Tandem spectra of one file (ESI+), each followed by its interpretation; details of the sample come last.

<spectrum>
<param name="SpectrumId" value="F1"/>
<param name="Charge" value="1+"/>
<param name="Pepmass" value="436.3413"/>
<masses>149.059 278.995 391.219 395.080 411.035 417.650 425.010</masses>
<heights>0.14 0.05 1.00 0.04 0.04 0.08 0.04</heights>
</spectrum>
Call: Ion formula probably C26H46NO4+. Much of the strong signal is not assigned to this ion. Retention 1296 s. Energy setting: 35.

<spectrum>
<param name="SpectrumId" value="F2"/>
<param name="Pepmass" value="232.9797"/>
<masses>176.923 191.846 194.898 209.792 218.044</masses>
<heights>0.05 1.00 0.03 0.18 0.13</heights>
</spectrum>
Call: Reads as inorganic or metal-containing ion. Retention 1303 s. Energy setting: 35.

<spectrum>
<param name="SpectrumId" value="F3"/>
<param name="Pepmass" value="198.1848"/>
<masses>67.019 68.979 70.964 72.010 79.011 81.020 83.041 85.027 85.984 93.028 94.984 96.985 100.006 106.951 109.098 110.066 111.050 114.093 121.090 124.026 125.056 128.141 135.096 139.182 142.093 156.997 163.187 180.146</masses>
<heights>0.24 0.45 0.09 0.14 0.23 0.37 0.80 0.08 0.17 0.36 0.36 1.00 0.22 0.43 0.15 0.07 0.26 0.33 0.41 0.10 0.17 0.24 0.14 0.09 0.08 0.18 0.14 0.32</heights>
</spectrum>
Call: Ion formula probably C12H24NO+. Much of the strong signal is not assigned to this ion. Retention 1304 s. Energy setting: 35.

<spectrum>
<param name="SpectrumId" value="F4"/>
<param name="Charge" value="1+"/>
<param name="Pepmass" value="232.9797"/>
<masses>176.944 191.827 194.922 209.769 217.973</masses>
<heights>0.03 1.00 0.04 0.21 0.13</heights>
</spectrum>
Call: Reads as inorganic or metal-containing ion. A better scan would help confirm this. Retention 1306 s. Energy setting: 35.

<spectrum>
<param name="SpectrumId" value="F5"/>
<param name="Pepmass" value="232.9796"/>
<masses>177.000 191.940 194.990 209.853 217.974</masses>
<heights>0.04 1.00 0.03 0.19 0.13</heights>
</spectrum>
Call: Reads as inorganic or metal-containing ion. Retention 1330 s. Energy setting: 35.

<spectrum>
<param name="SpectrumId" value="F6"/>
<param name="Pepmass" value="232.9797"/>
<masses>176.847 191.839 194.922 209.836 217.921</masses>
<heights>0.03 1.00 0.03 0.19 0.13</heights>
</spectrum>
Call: Reads as inorganic or metal-containing ion. Retention 1332 s. Energy setting: 35.

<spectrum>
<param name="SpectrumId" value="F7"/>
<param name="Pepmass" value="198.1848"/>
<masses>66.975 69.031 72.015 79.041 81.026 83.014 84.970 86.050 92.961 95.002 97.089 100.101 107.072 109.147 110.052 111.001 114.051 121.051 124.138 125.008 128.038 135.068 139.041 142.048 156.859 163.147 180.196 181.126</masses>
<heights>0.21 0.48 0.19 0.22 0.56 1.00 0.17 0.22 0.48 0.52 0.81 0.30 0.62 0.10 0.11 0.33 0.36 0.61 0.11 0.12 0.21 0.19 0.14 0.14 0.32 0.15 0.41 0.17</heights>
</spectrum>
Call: Ion formula probably C12H24NO+. Much of the strong signal is not assigned to this ion. Retention 1332 s. Energy setting: 35.

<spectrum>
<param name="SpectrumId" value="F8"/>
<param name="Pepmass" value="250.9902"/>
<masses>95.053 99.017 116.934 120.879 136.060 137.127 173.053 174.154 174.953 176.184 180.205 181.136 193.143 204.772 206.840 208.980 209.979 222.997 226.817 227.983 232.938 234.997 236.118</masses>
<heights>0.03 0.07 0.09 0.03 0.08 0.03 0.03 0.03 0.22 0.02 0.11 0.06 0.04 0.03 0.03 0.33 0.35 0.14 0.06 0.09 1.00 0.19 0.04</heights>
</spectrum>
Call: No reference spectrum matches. No confident formula. Mass differences fit CO to 222.997, C2H2O to 208.980. Retention 1342 s. Energy setting: 35.

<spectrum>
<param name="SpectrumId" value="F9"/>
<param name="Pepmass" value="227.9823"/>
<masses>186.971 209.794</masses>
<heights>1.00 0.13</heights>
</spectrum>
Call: Reads as inorganic or metal-containing ion. The spectrum may be mixed. Retention 1357 s. Energy setting: 35.

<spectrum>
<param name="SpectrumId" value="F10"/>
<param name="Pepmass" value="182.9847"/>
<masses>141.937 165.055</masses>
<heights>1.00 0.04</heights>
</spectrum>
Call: Reads as inorganic or metal-containing ion. Retention 1357 s. Energy setting: 35.

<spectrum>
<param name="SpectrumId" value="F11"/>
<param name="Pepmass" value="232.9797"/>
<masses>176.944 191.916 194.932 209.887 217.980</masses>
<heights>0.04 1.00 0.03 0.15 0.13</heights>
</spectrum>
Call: Reads as inorganic or metal-containing ion. Retention 1359 s. Energy setting: 35.

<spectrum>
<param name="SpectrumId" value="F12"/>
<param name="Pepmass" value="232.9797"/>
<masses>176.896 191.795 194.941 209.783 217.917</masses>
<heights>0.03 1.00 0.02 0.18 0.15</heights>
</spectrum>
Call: Reads as inorganic or metal-containing ion. A better scan would help confirm this. Retention 1361 s. Energy setting: 35.

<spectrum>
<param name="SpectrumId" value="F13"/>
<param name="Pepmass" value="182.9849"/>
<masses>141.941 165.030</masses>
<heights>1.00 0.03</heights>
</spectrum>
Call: Reads as inorganic or metal-containing ion. The spectrum may be mixed. Retention 1367 s. Energy setting: 35.

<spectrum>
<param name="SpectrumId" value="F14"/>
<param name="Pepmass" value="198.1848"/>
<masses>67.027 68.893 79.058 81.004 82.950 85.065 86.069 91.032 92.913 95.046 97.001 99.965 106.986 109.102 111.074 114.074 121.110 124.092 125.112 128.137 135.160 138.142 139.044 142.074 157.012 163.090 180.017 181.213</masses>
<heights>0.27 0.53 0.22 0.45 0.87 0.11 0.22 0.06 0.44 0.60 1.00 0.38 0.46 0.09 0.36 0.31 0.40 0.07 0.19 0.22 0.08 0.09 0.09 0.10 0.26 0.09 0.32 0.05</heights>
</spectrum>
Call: Ion formula probably C12H24NO+. Much of the strong signal is not assigned to this ion. The spectrum may be mixed. Retention 1383 s. Energy setting: 35.

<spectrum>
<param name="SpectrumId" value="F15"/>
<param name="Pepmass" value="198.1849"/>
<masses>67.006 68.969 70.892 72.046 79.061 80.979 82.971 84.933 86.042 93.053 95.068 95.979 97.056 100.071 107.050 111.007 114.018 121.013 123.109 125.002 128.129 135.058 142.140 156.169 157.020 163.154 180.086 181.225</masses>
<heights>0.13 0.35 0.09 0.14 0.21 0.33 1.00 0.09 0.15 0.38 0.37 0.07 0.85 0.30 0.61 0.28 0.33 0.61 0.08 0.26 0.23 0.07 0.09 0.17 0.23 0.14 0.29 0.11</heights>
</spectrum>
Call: Ion formula probably C12H24NO+. Much of the strong signal is not assigned to this ion. Retention 1386 s. Energy setting: 35.

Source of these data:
MS platform: LTQ-FT (Thermo Fisher Scientific)
Sample metadata: blank or medium control
Study: LC-MS analysis of parsley
